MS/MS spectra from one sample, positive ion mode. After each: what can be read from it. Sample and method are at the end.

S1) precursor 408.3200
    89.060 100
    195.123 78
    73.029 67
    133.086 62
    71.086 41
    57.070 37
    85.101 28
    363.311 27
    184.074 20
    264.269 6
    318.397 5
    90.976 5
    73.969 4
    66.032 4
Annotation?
By mass alone: 133.086 C6H13O3+, 89.060 C4H9O2+, 73.029 C3H5O2+. Commonly read as 133.086 (polyethylene glycol unit), 89.060 (polyethylene glycol unit), though other structures fit. Retention time: 15.6 min.

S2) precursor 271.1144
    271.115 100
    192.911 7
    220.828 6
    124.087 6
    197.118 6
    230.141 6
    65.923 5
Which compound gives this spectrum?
Likely inorganic or metal-containing ion. A better scan would help confirm this. Retention time: 15.5 min.

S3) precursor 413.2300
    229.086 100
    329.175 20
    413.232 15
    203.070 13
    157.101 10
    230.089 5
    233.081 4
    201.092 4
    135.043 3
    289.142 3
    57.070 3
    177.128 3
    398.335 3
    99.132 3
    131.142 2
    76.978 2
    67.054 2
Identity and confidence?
Tentative formulas, best first: C23H34NaO5+ (79% of fragment height). By mass alone: 157.101 C12H13+. Retention time: 15.5 min.

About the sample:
Instrument: Q-Exactive plus
Material: NIH standard mixture
Run type: standard
Method: MS1 resolution 17K, TOP8
Dose: concentration level 1
Study: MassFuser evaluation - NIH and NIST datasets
Keywords: MassFuser, Q-Exactive, Standard mixture, Matrix
